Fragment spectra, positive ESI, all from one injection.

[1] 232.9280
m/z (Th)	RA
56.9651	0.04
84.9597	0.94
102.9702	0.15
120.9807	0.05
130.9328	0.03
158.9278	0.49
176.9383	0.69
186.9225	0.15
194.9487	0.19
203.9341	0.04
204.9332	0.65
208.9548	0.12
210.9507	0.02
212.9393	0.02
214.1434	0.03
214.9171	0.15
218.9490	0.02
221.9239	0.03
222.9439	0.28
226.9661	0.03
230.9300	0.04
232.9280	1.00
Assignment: Likely inorganic or metal-containing ion. Estimated probability 0.80. Eluted at 0.3 min.

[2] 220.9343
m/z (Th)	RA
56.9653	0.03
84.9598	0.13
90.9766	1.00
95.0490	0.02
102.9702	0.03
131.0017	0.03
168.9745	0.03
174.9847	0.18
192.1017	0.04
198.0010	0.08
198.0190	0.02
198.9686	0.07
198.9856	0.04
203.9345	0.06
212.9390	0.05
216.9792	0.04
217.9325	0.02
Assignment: Likely inorganic or metal-containing ion. Estimated probability 0.80. Eluted at 0.4 min.

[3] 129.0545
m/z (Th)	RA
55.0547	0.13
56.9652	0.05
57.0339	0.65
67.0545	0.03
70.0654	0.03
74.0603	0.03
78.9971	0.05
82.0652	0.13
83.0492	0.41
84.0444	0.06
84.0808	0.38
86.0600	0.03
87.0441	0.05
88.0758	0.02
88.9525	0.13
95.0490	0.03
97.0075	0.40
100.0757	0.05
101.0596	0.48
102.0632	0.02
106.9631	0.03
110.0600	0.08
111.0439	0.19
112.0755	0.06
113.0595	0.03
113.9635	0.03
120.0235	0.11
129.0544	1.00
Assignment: Mass differences fit H2O to 111.0439, CO to 101.0596, CH2O2 to 83.0492, C2H2O3 to 55.0547. Fragments with one fitting formula: 111.0439 C6H7O2+, 101.0596 C5H9O2+, 87.0441 C4H7O2+, 84.0444 C4H6NO+, 83.0492 C5H7O+, 57.0339 C3H5O+, 55.0547 C4H7+. Eluted at 0.3 min.

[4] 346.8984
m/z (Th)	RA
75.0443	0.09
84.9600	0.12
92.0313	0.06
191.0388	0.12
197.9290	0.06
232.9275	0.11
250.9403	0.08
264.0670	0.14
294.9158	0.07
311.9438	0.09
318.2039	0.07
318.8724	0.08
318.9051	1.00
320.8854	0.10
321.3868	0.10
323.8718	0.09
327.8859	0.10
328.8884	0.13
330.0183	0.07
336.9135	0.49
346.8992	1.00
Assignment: Likely inorganic or metal-containing ion. Estimated probability 0.80. Eluted at 0.2 min.

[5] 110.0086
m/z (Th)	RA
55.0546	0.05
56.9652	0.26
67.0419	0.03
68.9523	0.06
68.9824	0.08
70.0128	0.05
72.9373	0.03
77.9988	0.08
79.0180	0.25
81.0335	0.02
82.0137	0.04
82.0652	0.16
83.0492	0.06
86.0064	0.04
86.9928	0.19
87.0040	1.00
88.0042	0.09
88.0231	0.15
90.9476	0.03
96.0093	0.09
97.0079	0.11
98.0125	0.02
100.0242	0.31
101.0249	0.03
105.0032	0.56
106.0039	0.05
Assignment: Probably not a sample metabolite as such: magnesium adduct ion, MgC3H4NO2+. Estimated probability 0.94. Eluted at 0.3 min.

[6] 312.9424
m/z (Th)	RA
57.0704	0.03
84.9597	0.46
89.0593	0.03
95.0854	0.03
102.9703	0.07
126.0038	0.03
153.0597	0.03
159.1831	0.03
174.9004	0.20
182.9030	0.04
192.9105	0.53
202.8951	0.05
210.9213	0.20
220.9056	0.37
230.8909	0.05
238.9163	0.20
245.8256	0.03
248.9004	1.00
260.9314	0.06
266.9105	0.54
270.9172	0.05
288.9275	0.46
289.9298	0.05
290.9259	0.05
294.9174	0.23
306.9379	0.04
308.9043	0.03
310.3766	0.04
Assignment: Likely inorganic or metal-containing ion. Estimated probability 0.80. Eluted at 0.4 min.

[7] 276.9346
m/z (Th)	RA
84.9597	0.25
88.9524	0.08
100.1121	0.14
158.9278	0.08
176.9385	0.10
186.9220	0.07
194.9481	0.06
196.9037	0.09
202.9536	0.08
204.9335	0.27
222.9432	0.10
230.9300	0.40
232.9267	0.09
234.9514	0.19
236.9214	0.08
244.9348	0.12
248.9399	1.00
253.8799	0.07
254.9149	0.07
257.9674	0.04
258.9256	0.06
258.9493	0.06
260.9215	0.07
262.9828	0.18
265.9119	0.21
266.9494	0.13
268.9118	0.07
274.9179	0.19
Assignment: Likely inorganic or metal-containing ion. Estimated probability 0.80. Eluted at 0.3 min.

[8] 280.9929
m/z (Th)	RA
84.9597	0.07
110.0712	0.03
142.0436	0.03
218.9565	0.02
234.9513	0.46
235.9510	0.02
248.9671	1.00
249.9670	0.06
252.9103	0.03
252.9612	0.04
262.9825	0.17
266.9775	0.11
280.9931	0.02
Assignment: Likely inorganic or metal-containing ion. Estimated probability 0.80. Eluted at 0.3 min.

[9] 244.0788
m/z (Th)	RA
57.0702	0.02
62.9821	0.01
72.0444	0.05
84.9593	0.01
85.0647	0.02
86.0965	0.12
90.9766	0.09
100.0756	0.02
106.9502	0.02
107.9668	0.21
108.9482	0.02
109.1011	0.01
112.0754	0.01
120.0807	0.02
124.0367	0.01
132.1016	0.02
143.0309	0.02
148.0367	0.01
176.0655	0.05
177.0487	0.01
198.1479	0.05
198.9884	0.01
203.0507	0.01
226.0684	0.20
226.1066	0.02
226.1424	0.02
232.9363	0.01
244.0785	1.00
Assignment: Ion formula C8H15NNaO6+; adduct and structure open. This scan alone may not settle the call. Eluted at 0.3 min.

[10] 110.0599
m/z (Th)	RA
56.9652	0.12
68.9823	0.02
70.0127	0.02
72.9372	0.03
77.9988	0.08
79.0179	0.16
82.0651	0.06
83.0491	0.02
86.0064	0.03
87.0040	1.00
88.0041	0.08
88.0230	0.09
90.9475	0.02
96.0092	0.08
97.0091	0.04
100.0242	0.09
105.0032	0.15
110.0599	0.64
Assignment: Ion formula C6H8NO+; adduct and structure open. This scan alone may not settle the call. Much of the strong signal is not assigned to this ion. Eluted at 0.3 min.

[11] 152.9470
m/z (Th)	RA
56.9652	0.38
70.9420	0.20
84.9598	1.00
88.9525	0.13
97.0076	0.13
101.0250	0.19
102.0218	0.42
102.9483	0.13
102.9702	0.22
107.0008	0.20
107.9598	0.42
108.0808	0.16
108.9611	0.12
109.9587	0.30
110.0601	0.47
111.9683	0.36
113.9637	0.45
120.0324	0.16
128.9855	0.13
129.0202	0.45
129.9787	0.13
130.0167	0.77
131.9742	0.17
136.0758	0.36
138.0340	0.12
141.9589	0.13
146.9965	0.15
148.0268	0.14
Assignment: Unassigned. Eluted at 0.4 min.

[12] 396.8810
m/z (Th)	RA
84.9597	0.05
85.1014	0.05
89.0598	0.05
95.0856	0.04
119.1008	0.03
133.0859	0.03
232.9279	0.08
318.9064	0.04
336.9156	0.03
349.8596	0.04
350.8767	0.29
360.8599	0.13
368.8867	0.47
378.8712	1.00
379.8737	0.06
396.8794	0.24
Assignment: Likely inorganic or metal-containing ion. Estimated probability 0.80. Eluted at 0.4 min.

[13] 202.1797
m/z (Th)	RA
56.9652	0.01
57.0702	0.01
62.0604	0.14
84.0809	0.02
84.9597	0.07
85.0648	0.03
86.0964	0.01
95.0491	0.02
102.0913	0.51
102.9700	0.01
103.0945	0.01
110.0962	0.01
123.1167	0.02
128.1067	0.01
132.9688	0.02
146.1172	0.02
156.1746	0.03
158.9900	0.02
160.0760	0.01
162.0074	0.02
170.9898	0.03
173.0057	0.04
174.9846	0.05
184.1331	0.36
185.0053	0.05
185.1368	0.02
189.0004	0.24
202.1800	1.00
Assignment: [M+H]+ of C11H23NO2; a weak lead is 4-Hydroxy-1-(2-hydroxyethyl)-2,2,6,6-tetramethylpiperidine, CC1(C)CC(O)CC(C)(C)N1CCO or something close to it. Eluted at 0.3 min.

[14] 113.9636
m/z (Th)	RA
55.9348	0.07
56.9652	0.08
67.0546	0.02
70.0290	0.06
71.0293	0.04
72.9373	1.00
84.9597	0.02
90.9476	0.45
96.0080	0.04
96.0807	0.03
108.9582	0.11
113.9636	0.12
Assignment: Probably not a sample metabolite as such: iron adduct ion, FeC2H4NO+. Estimated probability 0.97. Eluted at 0.3 min.

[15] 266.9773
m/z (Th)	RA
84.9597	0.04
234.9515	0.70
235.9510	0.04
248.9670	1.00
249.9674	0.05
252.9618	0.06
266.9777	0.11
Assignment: Likely inorganic or metal-containing ion. Estimated probability 0.80. Eluted at 0.4 min.

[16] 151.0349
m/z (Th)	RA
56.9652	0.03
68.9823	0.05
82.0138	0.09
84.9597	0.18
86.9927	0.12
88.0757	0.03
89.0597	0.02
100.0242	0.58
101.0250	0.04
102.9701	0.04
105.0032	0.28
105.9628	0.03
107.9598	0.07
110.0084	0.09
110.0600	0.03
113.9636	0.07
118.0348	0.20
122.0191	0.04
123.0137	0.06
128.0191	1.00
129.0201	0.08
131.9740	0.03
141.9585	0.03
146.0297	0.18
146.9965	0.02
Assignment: Probably not a sample metabolite as such: magnesium adduct ion, MgC5H7N2O2+. This scan alone may not settle the call. Estimated probability 0.77. Eluted at 0.3 min.

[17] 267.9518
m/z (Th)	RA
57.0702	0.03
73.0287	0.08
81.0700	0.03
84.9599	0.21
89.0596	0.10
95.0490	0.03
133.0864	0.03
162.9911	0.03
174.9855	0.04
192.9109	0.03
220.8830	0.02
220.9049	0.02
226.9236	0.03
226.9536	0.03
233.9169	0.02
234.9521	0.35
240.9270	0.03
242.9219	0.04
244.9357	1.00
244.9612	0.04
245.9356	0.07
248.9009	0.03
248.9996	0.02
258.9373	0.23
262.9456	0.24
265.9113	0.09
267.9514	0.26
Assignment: Likely inorganic or metal-containing ion. Estimated probability 0.80. Eluted at 0.2 min.

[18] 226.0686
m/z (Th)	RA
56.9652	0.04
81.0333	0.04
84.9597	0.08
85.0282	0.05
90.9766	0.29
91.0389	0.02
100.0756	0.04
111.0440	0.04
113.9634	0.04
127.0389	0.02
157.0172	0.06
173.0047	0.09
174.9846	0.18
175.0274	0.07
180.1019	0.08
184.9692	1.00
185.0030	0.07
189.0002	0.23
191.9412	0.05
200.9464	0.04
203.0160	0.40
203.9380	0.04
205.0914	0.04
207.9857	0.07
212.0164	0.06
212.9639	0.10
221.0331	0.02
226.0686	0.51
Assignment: Ion formula C8H13NNaO5+; adduct and structure open. This ion alone may not settle the call. Much of the strong signal is not assigned to this ion. Eluted at 0.4 min.

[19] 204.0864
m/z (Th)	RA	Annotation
56.9652	0.04
60.0448	0.15	C2H6NO+
81.0336	0.04
84.0444	0.53	C4H6NO+
84.9598	0.15
95.0490	0.06	C6H7O+
96.0442	0.08	C5H6NO+
97.0284	0.06	C5H5O2+
98.0600	0.09	C5H8NO+
102.9701	0.03
109.0283	0.04
126.0549	1.00	C6H8NO2+ (loss of C2H6O3)
127.0385	0.05	C6H7O3+ (loss of C2H7NO2)
127.0583	0.04
128.9507	0.08
138.0549	0.66	C7H8NO2+ (loss of CH6O3)
144.0654	0.28	C6H10NO3+ (loss of C2H4O2)
146.9613	0.08
162.0762	0.06	C6H12NO4+ (loss of C2H2O)
163.9396	0.05
168.0656	0.08	C8H10NO3+ (loss of 2 H2O)
176.9720	0.03
180.9592	0.03
181.9505	0.04
185.1363	0.09
186.0760	0.13	C8H12NO4+ (loss of H2O)
186.1492	0.04
204.0845	0.06	C8H14NO5+ precursor
Assignment: Likely N-acetylglucosamine, CC(=O)NC1C(O)OC(CO)C(O)C1O or a close isomer (C8H15NO6, [M+H-H2O]+). Class: Organooxygen compounds. Estimated probability 0.76. Eluted at 0.3 min.
Candidates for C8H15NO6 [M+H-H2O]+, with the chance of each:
- N-acetylglucosamine, CC(=O)NC1C(O)OC(CO)C(O)C1O 0.22
- N-Acetyl-D-Mannosamine, CC(=O)NC(C=O)C(O)C(O)C(O)CO 0.05
- other 0.73

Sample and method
Mass spectrometer: Q Exactive
Study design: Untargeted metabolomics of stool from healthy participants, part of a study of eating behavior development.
Run type: blank
Method: C18 RP-UHPLC, Q Exactive, positive mode
Project: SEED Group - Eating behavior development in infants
Keywords: Metabolomics
